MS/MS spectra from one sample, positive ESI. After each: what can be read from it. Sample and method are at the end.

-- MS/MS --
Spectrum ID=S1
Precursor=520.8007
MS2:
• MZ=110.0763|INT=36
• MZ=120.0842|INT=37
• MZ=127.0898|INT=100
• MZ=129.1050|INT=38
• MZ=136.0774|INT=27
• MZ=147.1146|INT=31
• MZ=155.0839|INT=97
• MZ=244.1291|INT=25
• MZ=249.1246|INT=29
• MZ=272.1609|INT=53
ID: No formula scored well. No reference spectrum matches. RT 3.4 min.

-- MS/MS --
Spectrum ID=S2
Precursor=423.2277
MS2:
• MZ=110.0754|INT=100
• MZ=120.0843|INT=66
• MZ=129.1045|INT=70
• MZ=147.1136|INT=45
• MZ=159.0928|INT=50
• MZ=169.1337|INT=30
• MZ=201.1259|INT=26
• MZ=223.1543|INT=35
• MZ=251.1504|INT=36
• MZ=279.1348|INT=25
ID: Low-mass fragments fit 169.1337 C9H17N2O+. No formula scored well. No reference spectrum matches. RT 3.4 min.

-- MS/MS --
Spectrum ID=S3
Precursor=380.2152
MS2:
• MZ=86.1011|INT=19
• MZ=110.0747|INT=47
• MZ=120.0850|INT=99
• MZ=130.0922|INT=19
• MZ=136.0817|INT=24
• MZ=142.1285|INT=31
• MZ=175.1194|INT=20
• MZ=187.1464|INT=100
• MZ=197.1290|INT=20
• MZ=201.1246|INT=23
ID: Ion formula probably C19H30N3O5+. Some main peaks are unassigned, so the spectrum may be mixed. RT 3.5 min.

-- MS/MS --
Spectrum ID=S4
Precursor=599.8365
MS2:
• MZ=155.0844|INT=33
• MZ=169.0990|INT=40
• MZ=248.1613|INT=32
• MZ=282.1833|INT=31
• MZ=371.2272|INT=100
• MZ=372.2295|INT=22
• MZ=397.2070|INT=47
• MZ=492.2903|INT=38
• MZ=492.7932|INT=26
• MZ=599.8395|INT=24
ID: No formula scored well. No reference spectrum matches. RT 3.5 min.

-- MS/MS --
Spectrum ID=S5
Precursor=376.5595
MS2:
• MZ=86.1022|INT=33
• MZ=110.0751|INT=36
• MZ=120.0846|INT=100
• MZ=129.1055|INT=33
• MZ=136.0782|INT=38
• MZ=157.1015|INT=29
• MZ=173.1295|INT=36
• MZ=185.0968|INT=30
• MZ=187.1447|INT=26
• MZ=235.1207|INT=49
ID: Low-mass fragments fit 157.1015 C12H13+. No formula scored well. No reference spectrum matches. RT 3.5 min.

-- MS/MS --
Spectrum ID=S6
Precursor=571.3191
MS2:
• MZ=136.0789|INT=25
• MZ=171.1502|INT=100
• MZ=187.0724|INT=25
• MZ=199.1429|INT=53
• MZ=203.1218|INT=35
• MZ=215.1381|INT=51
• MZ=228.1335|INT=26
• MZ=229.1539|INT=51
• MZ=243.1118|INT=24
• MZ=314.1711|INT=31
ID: No formula scored well. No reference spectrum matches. RT 3.5 min.

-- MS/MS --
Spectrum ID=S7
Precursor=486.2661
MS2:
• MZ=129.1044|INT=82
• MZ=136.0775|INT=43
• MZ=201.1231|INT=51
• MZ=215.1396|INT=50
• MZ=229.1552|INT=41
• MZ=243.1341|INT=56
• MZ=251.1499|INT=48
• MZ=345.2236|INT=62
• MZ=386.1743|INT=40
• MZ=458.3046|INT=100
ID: No formula scored well. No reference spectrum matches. RT 3.5 min.

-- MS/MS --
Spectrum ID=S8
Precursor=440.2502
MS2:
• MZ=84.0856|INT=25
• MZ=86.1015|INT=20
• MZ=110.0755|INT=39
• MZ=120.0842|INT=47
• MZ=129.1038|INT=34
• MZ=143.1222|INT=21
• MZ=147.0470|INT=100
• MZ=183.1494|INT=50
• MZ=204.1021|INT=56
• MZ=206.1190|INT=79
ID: Composition C25H34N3O4+; not identified further. A better scan would help confirm this. Some main peaks are unassigned, so the spectrum may be mixed. RT 3.5 min.

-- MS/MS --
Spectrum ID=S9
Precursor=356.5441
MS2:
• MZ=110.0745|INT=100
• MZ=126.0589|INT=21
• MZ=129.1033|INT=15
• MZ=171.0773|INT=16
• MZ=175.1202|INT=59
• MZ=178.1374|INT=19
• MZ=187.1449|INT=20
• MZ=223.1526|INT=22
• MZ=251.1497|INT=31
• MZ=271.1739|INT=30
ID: No formula scored well. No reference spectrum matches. RT 3.5 min.

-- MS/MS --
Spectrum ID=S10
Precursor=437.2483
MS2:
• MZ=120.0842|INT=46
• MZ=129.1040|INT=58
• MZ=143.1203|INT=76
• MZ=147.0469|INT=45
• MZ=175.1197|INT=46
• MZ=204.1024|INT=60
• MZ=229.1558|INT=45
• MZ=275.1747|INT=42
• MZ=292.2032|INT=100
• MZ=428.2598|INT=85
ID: No formula scored well. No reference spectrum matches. RT 3.6 min.

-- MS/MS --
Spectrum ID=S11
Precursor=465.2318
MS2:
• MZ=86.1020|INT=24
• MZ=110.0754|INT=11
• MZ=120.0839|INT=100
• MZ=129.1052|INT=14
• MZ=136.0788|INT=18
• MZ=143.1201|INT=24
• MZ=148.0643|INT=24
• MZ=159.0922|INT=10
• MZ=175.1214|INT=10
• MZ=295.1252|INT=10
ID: Ion formula probably C22H33N4O7+. Some main peaks are unassigned, so the spectrum may be mixed. RT 3.6 min.

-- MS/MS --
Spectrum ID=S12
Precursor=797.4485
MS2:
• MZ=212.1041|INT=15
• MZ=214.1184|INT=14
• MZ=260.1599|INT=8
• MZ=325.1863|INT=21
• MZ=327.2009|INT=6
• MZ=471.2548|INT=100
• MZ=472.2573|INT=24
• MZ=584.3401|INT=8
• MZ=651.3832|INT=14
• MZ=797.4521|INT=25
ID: Ion C35H61N10O11+, likely [M+H]+ of C35H60N10O11; structure open. (p = 0.71). RT 3.6 min.
Peaks: m/z 212.1041 C9H14N3O3+; m/z 214.1184 C9H16N3O3+; m/z 260.1599 C11H22N3O4+; m/z 584.3401 C26H46N7O8+; m/z 797.4521 C35H61N10O11+ precursor

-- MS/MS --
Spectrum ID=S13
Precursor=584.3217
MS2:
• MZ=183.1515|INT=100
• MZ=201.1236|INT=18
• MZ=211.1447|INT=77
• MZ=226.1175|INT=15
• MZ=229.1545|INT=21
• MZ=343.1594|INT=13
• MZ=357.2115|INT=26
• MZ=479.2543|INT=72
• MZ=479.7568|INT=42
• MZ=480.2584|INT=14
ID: No formula scored well. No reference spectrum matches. RT 3.6 min.

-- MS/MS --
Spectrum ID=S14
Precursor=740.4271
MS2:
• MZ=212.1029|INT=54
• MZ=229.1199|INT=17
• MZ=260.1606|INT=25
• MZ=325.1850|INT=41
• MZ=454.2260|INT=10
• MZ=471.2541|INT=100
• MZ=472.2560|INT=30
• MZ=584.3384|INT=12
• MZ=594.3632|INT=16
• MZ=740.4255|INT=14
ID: Ion C33H58N9O10+, likely [M+H]+ of C33H57N9O10; structure open. Class: Polypeptides. (p = 0.84). RT 3.6 min.
Peaks: m/z 212.1029 C9H14N3O3+; m/z 229.1199 C11H13N6+; m/z 260.1606 C11H22N3O4+; m/z 454.2260 C15H32N7O9+; m/z 584.3384 C21H46N9O10+; m/z 740.4255 C33H58N9O10+ precursor

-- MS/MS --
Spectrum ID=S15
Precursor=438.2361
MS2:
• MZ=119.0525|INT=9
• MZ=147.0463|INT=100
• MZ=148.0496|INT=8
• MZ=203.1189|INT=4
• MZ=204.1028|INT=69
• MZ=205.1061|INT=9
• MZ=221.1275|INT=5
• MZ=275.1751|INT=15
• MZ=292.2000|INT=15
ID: Composition C25H32N3O4+; not identified further. A better scan would help confirm this. Some main peaks are unassigned, so the spectrum may be mixed. RT 3.6 min.

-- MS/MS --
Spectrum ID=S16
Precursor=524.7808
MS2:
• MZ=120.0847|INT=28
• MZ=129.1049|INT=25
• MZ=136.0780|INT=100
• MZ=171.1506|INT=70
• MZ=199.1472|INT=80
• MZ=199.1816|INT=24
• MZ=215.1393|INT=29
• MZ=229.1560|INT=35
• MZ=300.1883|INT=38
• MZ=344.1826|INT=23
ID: No formula scored well. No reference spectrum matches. RT 3.7 min.

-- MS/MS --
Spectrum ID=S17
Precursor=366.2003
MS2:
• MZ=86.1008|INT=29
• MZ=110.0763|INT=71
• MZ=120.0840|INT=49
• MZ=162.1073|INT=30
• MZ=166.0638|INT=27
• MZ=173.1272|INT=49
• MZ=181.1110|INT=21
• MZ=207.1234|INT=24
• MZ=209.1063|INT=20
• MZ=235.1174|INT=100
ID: Ion formula probably C18H28N3O5+. RT 3.7 min.

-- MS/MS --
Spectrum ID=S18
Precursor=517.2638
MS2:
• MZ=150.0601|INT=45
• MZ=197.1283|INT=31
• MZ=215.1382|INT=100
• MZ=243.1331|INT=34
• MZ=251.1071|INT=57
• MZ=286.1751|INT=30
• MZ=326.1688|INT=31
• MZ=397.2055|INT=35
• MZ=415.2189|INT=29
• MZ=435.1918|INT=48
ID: Ion formula probably C26H37N4O7+. This ion alone may not settle the call. RT 3.7 min.

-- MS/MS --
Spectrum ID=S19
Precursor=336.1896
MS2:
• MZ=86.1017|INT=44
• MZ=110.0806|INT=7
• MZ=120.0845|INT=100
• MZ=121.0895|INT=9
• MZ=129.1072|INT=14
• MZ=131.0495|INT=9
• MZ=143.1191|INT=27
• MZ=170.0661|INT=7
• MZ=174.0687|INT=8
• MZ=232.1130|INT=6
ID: Ion C17H26N3O4+, likely [M+H]+ of C17H25N3O4; structure open. Some main peaks are unassigned, so the spectrum may be mixed. RT 3.7 min.

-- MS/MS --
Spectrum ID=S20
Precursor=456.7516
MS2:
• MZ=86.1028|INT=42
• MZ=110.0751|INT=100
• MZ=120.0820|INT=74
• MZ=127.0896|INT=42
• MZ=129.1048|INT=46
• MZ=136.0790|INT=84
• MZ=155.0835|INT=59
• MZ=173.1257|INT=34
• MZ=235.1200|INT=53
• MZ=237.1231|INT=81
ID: No formula scored well. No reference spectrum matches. RT 3.7 min.

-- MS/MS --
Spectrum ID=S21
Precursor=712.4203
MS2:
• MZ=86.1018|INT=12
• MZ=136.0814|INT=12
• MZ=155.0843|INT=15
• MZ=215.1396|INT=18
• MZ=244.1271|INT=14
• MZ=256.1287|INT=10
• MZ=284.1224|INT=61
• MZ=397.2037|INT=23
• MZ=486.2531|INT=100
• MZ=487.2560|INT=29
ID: Ion C33H58N7O10+, likely [M+H]+ of C33H57N7O10; structure open. (p = 0.86). RT 3.7 min.
Peaks: m/z 215.1396 C10H19N2O3+; m/z 244.1271 C8H16N6O3+•; m/z 256.1287 C11H18N3O4+; m/z 397.2037 C13H29N6O8+; m/z 486.2531 C16H36N7O10+

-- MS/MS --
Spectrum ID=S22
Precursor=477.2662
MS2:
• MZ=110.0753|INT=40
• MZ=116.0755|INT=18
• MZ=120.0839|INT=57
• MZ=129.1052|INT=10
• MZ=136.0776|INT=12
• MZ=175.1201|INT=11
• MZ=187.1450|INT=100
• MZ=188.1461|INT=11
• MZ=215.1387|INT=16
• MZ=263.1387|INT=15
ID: Ion formula probably C24H37N4O6+. A better scan would help confirm this. Some main peaks are unassigned, so the spectrum may be mixed. RT 3.7 min.

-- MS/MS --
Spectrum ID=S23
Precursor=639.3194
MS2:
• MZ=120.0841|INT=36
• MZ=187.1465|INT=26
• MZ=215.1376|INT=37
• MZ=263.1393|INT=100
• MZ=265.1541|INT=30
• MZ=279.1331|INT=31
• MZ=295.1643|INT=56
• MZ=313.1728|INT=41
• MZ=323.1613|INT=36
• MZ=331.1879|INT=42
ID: Ion formula probably C30H47N4O11+. (p = 0.64). RT 3.7 min.
Structure candidates for C30H46N4O11 [M+H]+, most likely first: CC(C)CC(NC(=O)C(NCC(=O)C(O)C(O)C(O)CO)C(C)O)C(=O)NC(Cc1ccccc1)C(=O)N1CCCC1C(=O)O (in silico) (14%); none of these (86%)
Peaks: m/z 263.1393 C14H19N2O3+; m/z 265.1541 C14H21N2O3+; m/z 279.1331 C14H19N2O4+; m/z 313.1728 C10H25N4O7+; m/z 323.1613 C16H23N2O5+; m/z 331.1879 C15H27N2O6+

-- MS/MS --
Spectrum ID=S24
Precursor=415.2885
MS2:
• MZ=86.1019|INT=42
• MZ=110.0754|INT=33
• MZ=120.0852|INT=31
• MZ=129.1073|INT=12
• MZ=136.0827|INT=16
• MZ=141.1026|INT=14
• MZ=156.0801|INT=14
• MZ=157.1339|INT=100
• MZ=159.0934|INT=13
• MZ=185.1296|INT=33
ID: Ion formula probably C20H39N4O5+. (p = 0.52). RT 3.7 min.
Peaks: m/z 141.1026 C7H13N2O+; m/z 156.0801 C11H10N+; m/z 157.1339 C8H17N2O+; m/z 185.1296 C9H17N2O2+

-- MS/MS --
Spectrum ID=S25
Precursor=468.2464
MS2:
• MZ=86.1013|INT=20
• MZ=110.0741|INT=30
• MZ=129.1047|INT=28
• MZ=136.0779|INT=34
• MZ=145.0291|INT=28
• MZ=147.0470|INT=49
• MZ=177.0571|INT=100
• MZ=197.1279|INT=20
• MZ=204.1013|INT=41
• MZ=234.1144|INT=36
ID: Tentatively COc1cc(C=CC(=O)NCCCCNCCCNC(=O)C=Cc2ccc(O)cc2)ccc1O or a related isomer (C26H33N3O5, [M+H]+). RT 3.7 min.

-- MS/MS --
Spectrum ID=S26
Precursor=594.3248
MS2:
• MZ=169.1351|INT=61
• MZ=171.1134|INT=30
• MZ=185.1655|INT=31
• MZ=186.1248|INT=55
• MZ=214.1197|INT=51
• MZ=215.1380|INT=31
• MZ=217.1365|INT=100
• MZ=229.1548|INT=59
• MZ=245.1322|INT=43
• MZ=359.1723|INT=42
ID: Low-mass fragments fit 171.1134 C8H15N2O2+. No formula scored well. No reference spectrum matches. RT 3.7 min.

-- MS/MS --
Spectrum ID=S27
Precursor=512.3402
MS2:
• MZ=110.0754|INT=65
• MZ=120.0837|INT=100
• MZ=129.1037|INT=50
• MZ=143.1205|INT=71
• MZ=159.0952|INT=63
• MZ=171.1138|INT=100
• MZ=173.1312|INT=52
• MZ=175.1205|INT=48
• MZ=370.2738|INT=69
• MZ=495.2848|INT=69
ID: Ion formula probably C25H46N5O6+. A better scan would help confirm this. RT 3.8 min.

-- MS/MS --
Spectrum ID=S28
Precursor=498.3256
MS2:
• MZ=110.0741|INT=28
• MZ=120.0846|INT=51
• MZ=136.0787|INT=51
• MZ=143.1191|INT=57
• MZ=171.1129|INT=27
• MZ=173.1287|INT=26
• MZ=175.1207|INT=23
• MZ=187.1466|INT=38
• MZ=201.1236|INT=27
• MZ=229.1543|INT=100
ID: Ion formula probably C24H44N5O6+. (p = 0.52). RT 3.8 min.
Peaks: m/z 171.1129 C8H15N2O2+; m/z 173.1287 C8H17N2O2+; m/z 201.1236 C9H17N2O3+; m/z 229.1543 C11H21N2O3+

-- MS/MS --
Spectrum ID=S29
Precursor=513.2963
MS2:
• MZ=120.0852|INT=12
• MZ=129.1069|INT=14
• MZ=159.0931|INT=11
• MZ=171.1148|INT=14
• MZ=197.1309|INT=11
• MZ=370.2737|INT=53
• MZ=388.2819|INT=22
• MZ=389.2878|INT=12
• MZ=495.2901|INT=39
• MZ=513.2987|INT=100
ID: Ion formula probably C26H45N2O6S+. (p = 0.65). RT 3.8 min.
Peaks: m/z 120.0852 C5H14NS+; m/z 370.2737 C24H36NO2+; m/z 389.2878 C25H41OS+; m/z 495.2901 C26H43N2O5S+; m/z 513.2987 C26H45N2O6S+ precursor

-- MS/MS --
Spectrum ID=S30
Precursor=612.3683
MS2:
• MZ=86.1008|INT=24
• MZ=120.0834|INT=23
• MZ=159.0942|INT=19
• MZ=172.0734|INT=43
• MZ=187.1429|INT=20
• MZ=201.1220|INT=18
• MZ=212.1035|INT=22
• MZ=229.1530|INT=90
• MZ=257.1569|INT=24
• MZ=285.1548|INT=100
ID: Ion C28H50N7O8+, likely [M+H]+ of C28H49N7O8; structure open. A better scan would help confirm this. (p = 0.84). RT 3.8 min.
Peaks: m/z 212.1035 C9H14N3O3+; m/z 257.1569 C6H21N6O5+; m/z 285.1548 C11H25O8+

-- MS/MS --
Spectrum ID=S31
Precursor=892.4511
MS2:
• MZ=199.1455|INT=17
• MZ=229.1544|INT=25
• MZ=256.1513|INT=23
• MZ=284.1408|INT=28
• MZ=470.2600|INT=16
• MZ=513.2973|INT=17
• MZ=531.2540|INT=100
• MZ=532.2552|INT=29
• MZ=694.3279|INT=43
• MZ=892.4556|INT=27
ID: Tentatively CC(C)C(N)C(=O)NC(C(=O)NC(Cc1ccc(O)cc1)C(=O)N1CCCC1C(=O)NC(Cc1c[nH]c2ccccc12)C(=O)NC(C(=O)NC(CCC(N)=O)C(=O)O)C(C)O)C(C)C or a related isomer (C44H61N9O11, [M+H]+). (p = 0.50). RT 3.8 min.
Structure candidates for C44H61N9O11 [M+H]+, most likely first: CC(C)C(N)C(=O)NC(C(=O)NC(Cc1ccc(O)cc1)C(=O)N1CCCC1C(=O)NC(Cc1c[nH]c2ccccc12)C(=O)NC(C(=O)NC(CCC(N)=O)C(=O)O)C(C)O)C(C)C (40%); CC(C)C(N)C(=O)NC(C(=O)NC(Cc1ccc(O)cc1)C(=O)N1CCCC1C(=O)NC(Cc1c[nH]c2ccccc12)C(=O)NC(C(=O)NC(CCC(=O)O)C(N)=O)C(C)O)C(C)C (in silico) (5%); none of these (55%)
Peaks: m/z 229.1544 C11H21N2O3+; m/z 892.4556 C44H62N9O11+ precursor

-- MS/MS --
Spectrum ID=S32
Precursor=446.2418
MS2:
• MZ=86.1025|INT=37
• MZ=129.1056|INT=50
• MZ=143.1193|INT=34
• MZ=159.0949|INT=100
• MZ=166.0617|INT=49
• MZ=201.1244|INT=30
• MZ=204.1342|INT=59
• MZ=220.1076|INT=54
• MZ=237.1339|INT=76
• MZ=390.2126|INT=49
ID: No formula scored well. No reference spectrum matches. RT 3.9 min.

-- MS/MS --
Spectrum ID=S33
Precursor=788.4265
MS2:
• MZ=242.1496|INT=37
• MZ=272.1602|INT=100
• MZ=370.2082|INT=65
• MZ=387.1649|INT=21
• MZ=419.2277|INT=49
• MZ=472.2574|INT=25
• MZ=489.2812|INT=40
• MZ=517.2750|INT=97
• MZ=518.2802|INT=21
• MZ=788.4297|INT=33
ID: Ion formula probably C37H58N9O10+. (p = 0.53). RT 3.9 min.
Peaks: m/z 242.1496 C11H20N3O3+; m/z 272.1602 C12H22N3O4+; m/z 387.1649 C18H27O9+; m/z 788.4297 C37H58N9O10+ precursor

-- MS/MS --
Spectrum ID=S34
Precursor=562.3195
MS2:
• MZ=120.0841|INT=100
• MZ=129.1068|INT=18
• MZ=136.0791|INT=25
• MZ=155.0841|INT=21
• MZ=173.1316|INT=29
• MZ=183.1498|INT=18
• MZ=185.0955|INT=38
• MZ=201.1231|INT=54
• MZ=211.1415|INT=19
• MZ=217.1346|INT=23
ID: Composition C28H44N5O7+; not identified further. A better scan would help confirm this. RT 3.9 min.

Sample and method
Organism or sample type: Mus musculus
Acquired on: maXis 4G
Study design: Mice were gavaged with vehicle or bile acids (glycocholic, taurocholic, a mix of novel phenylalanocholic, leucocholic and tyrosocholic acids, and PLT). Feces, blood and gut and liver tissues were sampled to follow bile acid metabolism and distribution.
This injection: extract: methanol-water (7:3); material: ileum; treatment: taurocholic acid gavage
Study: Bile acids gavage experiment
Accession: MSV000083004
